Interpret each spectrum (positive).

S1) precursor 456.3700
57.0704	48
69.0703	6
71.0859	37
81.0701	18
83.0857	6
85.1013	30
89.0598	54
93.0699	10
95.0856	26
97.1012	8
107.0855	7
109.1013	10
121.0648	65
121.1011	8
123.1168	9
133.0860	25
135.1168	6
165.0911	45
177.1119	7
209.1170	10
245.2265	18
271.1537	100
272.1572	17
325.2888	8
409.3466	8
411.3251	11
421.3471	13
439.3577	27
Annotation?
By mass alone: 135.1168 C10H15+, 123.1168 C9H15+, 121.1011 C9H13+, 109.1013 C8H13+, 107.0855 C8H11+, 97.1012 C7H13+, 95.0856 C7H11+, 93.0699 C7H9+, 89.0598 C4H9O2+, 85.1013 C6H13+, 83.0857 C6H11+, 81.0701 C6H9+, 71.0859 C5H11+, 69.0703 C5H9+, 57.0704 C4H9+. tR 5.0 min.

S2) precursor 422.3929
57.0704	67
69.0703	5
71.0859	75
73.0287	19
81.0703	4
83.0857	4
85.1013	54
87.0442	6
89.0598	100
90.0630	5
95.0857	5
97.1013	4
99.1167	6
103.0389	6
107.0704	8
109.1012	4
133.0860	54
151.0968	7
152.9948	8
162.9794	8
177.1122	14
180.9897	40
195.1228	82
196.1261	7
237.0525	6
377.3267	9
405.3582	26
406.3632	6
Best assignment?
By mass alone: 107.0704 C4H11O3+, 103.0389 C4H7O3+, 99.1167 C7H15+, 89.0598 C4H9O2+, 87.0442 C4H7O2+, 85.1013 C6H13+, 73.0287 C3H5O2+, 71.0859 C5H11+, 69.0703 C5H9+, 57.0704 C4H9+. tR 5.0 min.

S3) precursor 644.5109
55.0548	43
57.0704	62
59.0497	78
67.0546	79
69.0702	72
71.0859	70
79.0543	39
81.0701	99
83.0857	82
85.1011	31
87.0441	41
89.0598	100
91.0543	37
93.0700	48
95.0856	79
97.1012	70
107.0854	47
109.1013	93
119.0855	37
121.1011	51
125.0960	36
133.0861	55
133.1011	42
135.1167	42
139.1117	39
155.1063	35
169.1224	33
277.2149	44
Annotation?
Ranked ion formulas (unconfirmed): C36H70NO8+ (100% of fragment height). Assuming C36H70NO8+: fragments: 277.2149 C18H29O2+, 169.1224 C10H17O2+, 155.1063 C9H15O2+, 139.1117 C9H15O+, 135.1167 C10H15+, 133.1011 C10H13+, 125.0960 C8H13O+, 121.1011 C9H13+, 119.0855 C9H11+, 109.1013 C8H13+, 107.0854 C8H11+, 97.1012 C7H13+, 95.0856 C7H11+, 93.0700 C7H9+, 91.0543 C7H7+, 87.0441 C4H7O2+, 85.1011 C6H13+, 83.0857 C6H11+, 81.0701 C6H9+, 79.0543 C6H7+, 71.0859 C5H11+, 69.0702 C5H9+, 67.0546 C5H7+, 59.0497 C3H7O+, 57.0704 C4H9+, 55.0548 C4H7+. tR 5.1 min.

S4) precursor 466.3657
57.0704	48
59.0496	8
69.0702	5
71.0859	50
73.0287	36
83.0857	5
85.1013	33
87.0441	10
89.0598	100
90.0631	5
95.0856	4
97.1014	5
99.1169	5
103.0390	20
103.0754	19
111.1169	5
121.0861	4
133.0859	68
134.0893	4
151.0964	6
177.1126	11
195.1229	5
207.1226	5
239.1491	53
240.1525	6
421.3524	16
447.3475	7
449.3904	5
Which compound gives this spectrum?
By mass alone: 103.0390 C4H7O3+, 97.1014 C7H13+, 89.0598 C4H9O2+, 87.0441 C4H7O2+, 85.1013 C6H13+, 73.0287 C3H5O2+, 71.0859 C5H11+, 59.0496 C3H7O+, 57.0704 C4H9+. tR 5.1 min.

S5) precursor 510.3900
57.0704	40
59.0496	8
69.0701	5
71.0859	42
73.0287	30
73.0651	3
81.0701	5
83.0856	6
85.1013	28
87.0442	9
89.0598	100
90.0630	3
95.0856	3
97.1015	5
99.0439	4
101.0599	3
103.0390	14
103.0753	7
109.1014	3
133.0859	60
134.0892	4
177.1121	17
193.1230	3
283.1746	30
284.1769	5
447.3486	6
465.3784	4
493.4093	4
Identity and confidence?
By mass alone: 103.0390 C4H7O3+, 89.0598 C4H9O2+, 87.0442 C4H7O2+, 85.1013 C6H13+, 83.0856 C6H11+, 73.0287 C3H5O2+, 71.0859 C5H11+, 69.0701 C5H9+, 59.0496 C3H7O+, 57.0704 C4H9+. Ranked ion formulas (unconfirmed): C26H57NO6P+ (85% of fragment height). tR 5.1 min.

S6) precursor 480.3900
55.0545	4
57.0704	31	C4H9+
59.0494	4
69.0702	7	C5H9+
71.0858	30	C5H11+
73.0650	5	C4H9O+
81.0700	5	C6H9+
83.0858	5	C6H11+
85.1013	24	C6H13+
87.0442	100	C4H7O2+
88.0471	4
89.0598	63
95.0855	5	C7H11+
97.1012	8	C7H13+
99.1162	4
111.1160	4	C8H15+
121.1006	3
131.0706	6	C6H11O3+
133.0859	27
175.0951	4
177.1126	7
195.1225	11	C8H19O5+
239.1477	3
269.2474	11
345.2351	3
377.3265	10	C21H45O5+ (loss of C4H9NO2)
439.3183	7
447.3419	4
What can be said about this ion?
Likely formula C25H50O7 ([M+NH4]+, ion C25H54NO7+). tR 5.1 min.
Ranked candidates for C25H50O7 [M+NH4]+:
  CCCCCCCCCCCCCOCCOCCOCCOCCOCCC(=O)OC 0.22
  none of these 0.78

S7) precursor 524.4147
57.0704	36	C4H9+
59.0497	6	C3H7O+
69.0702	5	C5H9+
71.0859	39	C5H11+
73.0288	4
73.0652	6	C4H9O+
83.0857	5	C6H11+
85.1013	23	C6H13+
87.0442	100	C4H7O2+
89.0598	89
90.0631	4
97.1014	5	C7H13+
99.0441	4
101.0602	4	C5H9O2+
111.1169	4
131.0342	7	C5H7O4+
131.0706	8	C6H11O3+
133.0860	48
134.0897	4
177.1125	8
180.9895	8
239.1483	6	C10H23O6+
262.9947	7
269.2470	4
283.1750	5	C12H27O7+
421.3509	5	C23H49O6+ (loss of C4H9NO2)
447.3484	5
524.4077	5
Best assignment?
Likely formula C27H54O8 ([M+NH4]+, ion C27H58NO8+). tR 5.1 min.
Ranked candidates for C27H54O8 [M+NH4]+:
  CCCCCCCCCCCCCOCCOCCOCCOCCOCCOCCC(=O)OC 0.47
  none of these 0.53

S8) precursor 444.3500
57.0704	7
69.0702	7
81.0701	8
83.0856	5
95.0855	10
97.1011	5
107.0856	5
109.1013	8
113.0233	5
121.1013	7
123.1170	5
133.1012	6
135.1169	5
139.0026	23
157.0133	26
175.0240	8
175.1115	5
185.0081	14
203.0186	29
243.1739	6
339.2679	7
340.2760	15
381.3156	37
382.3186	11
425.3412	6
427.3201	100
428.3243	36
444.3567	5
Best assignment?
By mass alone: 135.1169 C10H15+, 133.1012 C10H13+, 121.1013 C9H13+, 109.1013 C8H13+, 95.0855 C7H11+, 83.0856 C6H11+, 81.0701 C6H9+, 69.0702 C5H9+, 57.0704 C4H9+. tR 5.1 min.

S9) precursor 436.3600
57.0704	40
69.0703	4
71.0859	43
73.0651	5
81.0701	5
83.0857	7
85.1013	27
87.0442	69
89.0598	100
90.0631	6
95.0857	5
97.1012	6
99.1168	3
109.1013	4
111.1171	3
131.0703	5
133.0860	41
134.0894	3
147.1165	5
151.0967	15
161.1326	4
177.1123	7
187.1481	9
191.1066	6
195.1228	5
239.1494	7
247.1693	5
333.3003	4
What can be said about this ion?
By mass alone: 97.1012 C7H13+, 89.0598 C4H9O2+, 87.0442 C4H7O2+, 85.1013 C6H13+, 83.0857 C6H11+, 73.0651 C4H9O+, 71.0859 C5H11+, 57.0704 C4H9+. tR 5.1 min.

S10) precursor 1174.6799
55.0184	3
101.0234	3
152.9946	6	C3H6O5P+
162.9790	8	C4H4O5P+
180.9896	82	C4H6O6P+
199.0005	3
216.9897	5	C7H6O6P+
219.0057	10	C7H8O6P+
235.0003	28	C7H8O7P+
237.0525	16	C8H14O6P+
244.9846	16	C8H6O7P+
262.9949	100	C8H8O8P+
263.9982	6
275.0677	4	C11H16O6P+
291.0625	4
293.1148	7	C12H22O6P+
319.0575	18	C12H16O8P+
349.1785	6
375.1209	8
376.1249	3
393.1311	7	C16H26O9P+
447.3466	3
449.1937	27
450.1980	4
505.2563	15
523.2665	4
579.3286	15
580.3339	3
What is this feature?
Likely formula C28H51O10P ([2M+NH4]+, ion C56H106NO20P2+). This ion alone may not settle the call. tR 5.1 min.

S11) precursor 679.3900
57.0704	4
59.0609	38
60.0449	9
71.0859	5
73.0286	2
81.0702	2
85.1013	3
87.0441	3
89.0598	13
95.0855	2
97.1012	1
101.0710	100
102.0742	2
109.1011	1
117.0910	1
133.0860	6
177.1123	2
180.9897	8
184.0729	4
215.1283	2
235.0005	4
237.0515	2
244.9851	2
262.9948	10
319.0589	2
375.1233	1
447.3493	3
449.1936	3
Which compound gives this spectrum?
By mass alone: 101.0710 C4H9N2O+, 89.0598 C4H9O2+, 71.0859 C5H11+, 60.0449 C2H6NO+, 59.0609 C2H7N2+. tR 5.1 min.

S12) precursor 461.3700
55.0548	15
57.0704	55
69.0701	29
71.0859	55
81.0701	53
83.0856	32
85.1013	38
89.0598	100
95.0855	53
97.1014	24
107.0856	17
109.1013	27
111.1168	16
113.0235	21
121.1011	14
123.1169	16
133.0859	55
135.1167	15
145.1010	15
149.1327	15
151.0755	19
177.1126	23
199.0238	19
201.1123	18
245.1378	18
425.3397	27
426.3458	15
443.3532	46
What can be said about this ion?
By mass alone: 149.1327 C11H17+, 145.1010 C11H13+, 135.1167 C10H15+, 123.1169 C9H15+, 121.1011 C9H13+, 113.0235 C5H5O3+, 111.1168 C8H15+, 109.1013 C8H13+, 107.0856 C8H11+, 97.1014 C7H13+, 95.0855 C7H11+, 89.0598 C4H9O2+, 85.1013 C6H13+, 83.0856 C6H11+, 81.0701 C6H9+, 71.0859 C5H11+, 69.0701 C5H9+, 57.0704 C4H9+, 55.0548 C4H7+. Ranked ion formulas (unconfirmed): C23H49N4O5+ (90% of fragment height). tR 5.2 min.

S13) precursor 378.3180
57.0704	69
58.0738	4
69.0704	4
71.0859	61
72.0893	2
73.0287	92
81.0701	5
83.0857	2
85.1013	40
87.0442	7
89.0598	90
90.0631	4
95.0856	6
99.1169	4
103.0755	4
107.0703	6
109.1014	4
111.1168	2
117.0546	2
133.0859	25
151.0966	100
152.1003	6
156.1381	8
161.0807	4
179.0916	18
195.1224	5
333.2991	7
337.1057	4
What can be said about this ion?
By mass alone: 107.0703 C4H11O3+, 95.0856 C7H11+, 89.0598 C4H9O2+, 87.0442 C4H7O2+, 85.1013 C6H13+, 73.0287 C3H5O2+, 71.0859 C5H11+, 57.0704 C4H9+. tR 5.2 min.

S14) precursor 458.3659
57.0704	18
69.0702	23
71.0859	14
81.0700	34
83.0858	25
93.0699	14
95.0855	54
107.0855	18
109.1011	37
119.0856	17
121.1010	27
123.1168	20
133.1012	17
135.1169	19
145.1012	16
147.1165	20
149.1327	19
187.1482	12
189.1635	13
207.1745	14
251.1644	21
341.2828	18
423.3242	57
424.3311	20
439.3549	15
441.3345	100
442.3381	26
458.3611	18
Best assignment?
By mass alone: 149.1327 C11H17+, 147.1165 C11H15+, 145.1012 C11H13+, 135.1169 C10H15+, 133.1012 C10H13+, 123.1168 C9H15+, 121.1010 C9H13+, 119.0856 C9H11+, 109.1011 C8H13+, 107.0855 C8H11+, 95.0855 C7H11+, 93.0699 C7H9+, 83.0858 C6H11+, 81.0700 C6H9+, 71.0859 C5H11+, 69.0702 C5H9+, 57.0704 C4H9+. tR 5.2 min.

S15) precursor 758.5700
57.0704	12	C4H9+
59.0496	16	C3H7O+
59.0611	2
71.0859	12	C5H11+
73.0289	2
73.0651	3
81.0703	3
83.0858	3
85.1014	8	C6H13+
87.0443	15	C4H7O2+
89.0598	47
93.0701	2
95.0492	3
95.0857	7	C7H11+
117.0909	2
125.0960	3
133.0860	26
151.1119	2
176.2002	2
177.1122	4
184.0736	4
262.2528	3
283.2629	100	C18H35O2+
284.2656	16
352.3318	2
447.3478	4
648.3335	2
694.3453	2
Which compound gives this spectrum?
Ion formula C42H81NO8P+; adduct and structure open. A better scan would help confirm this. tR 5.2 min.

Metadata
Sample origin: Homo sapiens
Mass spectrometer: Q Exactive
Time: day 7
Method: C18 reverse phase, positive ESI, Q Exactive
Material: oral cavity swab
Extract: ethanol-water (9:1)
Keywords: SEED, untargeted metabolomics, fecal
MassIVE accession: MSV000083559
